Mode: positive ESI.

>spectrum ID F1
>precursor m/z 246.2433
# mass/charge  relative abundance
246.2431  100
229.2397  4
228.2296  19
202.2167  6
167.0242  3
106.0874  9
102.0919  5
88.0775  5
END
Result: Ion formula C14H32NO2+; adduct and structure open. This scan alone may not settle the call. Observed at 5.1 min.

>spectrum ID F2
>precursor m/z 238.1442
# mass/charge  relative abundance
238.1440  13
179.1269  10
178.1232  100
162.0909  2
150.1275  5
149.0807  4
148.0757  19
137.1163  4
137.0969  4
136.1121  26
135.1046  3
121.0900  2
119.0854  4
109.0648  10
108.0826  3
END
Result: Assigned ions: 178.1232 C11H16NO+, 150.1275 C10H16N+, 148.0757 C9H10NO+, 136.1121 C9H14N+, 109.0648 C7H9O+. C13H20NO3+; most likely C13H19NO3 as [M+H]+. No structure assigned. Observed at 5.5 min.

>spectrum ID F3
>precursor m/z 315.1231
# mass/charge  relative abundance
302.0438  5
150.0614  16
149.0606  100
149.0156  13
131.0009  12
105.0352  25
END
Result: Tentatively Diethylene glycol dibenzoate, O=C(OCCOCCOC(=O)c1ccccc1)c1ccccc1 (C18H18O5, [M+H]+). Observed at 5.7 min.
Structure candidates for C18H18O5 [M+H]+, most likely first: 0.68 Diethylene glycol dibenzoate, O=C(OCCOCCOC(=O)c1ccccc1)c1ccccc1; 0.32 not listed

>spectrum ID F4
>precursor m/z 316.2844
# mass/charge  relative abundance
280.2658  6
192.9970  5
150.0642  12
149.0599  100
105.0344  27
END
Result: Tentative composition C18H38NO3+. Observed at 6.3 min.

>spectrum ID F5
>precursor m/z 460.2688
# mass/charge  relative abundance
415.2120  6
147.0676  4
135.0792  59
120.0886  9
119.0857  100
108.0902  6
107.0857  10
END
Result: Tentative composition C26H38NO6+. This scan alone may not settle the call. Observed at 6.3 min.

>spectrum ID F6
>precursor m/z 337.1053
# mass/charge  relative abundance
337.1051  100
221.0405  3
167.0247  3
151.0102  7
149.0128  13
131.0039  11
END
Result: Ion formula C18H18NaO5+; adduct and structure open. This ion alone may not settle the call. Observed at 6.5 min.

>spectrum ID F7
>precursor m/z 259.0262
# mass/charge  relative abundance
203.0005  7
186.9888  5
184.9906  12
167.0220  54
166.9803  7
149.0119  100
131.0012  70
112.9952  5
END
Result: Reads as metal adduct ion. Observed at 6.9 min.

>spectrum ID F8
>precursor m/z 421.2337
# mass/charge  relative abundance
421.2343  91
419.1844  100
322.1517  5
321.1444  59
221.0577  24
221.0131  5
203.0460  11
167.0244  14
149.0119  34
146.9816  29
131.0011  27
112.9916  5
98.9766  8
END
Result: Ion formula C18H39NaO7P+; adduct and structure open. This scan alone may not settle the call. Observed at 7.3 min.

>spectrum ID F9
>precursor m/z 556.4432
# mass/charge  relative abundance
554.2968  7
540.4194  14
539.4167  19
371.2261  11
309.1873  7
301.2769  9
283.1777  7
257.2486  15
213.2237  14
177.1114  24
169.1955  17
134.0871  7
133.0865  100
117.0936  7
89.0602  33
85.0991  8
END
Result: Assigned ions: 539.4167 C28H59O9+, 133.0865 C6H13O3+, 89.0602 C4H9O2+. Tentatively Octaethylene glycol monododecyl ether, CCCCCCCCCCCCOCCOCCOCCOCCOCCOCCOCCOCCO or a related isomer (C28H58O9, [M+NH4]+). Class: Organooxygen compounds. Observed at 7.8 min.
Structure candidates for C28H58O9 [M+NH4]+, most likely first: 0.55 Octaethylene glycol monododecyl ether, CCCCCCCCCCCCOCCOCCOCCOCCOCCOCCOCCOCCO; 0.45 not listed

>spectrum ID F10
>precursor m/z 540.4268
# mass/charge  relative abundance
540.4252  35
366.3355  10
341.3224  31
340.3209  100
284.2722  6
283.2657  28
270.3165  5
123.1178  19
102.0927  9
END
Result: Main product ions: 340.3209 C21H42NO2+, 123.1178 C9H15+. C31H58NO6+; most likely C31H57NO6 as [M+H]+. No structure assigned. Class: Fatty Acyls. Observed at 8.0 min.
Structure candidates for C31H57NO6 [M+H]+, most likely first: 0.23 CCCCCCCCCCCCCCCC(=O)OCCN1C(C)(C)CC(OC(=O)CCC(=O)O)CC1(C)C (in silico); 0.77 not listed

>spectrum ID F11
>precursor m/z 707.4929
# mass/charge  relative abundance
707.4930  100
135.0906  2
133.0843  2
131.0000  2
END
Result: Ion formula C35H72NaO12+; adduct and structure open. This ion alone may not settle the call. Observed at 8.1 min.

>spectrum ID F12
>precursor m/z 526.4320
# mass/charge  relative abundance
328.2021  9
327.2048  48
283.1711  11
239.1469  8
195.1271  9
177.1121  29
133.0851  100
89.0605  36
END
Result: Tentative composition C27H60NO8+. This scan alone may not settle the call. Observed at 8.2 min.

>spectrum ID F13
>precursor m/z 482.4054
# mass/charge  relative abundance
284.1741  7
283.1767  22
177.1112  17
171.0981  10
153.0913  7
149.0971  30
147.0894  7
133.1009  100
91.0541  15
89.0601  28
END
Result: Peaks explained: 283.1767 C12H27O7+, 149.0971 C10H13O+, 133.1009 C10H13+, 91.0541 C7H7+. Tentative composition C25H56NO7+. Observed at 8.2 min.
Structure candidates for C25H52O7 [M+NH4]+, most likely first: 0.25 CCCCCCCCCCCCCOCCOCCOCCOCCOCCOCCO; 0.05 CCCCCCCCCCCC(C)OCCOCCOCCOCCOCCOCCO (in silico); 0.70 not listed

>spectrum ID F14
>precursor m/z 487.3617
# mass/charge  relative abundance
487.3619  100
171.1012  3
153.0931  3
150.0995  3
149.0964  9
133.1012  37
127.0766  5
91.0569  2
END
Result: C25H52NaO7+; most likely C25H52O7 as [M+Na]+. No structure assigned. This ion alone may not settle the call. Observed at 8.2 min.

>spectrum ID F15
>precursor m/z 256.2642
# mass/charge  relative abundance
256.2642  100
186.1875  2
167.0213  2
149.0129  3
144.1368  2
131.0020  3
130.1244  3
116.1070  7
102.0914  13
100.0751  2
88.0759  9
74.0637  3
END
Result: Tentatively amylamine-C11:0, CCCCCCCCCCC(=O)NCCCCC or a related isomer (C16H33NO, [M+H]+). Class: Fatty Acyls. This scan alone may not settle the call. Observed at 8.3 min.

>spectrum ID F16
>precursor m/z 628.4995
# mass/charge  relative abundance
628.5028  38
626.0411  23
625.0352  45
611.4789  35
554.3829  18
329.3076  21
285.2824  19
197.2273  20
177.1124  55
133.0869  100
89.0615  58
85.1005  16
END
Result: Tentative composition C32H70NO10+. Class: Organooxygen compounds. This scan alone may not settle the call. Observed at 8.6 min.

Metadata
Source given for the study: food metagenome
Instrument: maXis
This injection: material: Kinsella estates wine 3 a from bottle; b from glass, undrunk; cabernet sauvignon 2012; method: dilution 1x
Study: GFOP - subsets - Qemistree
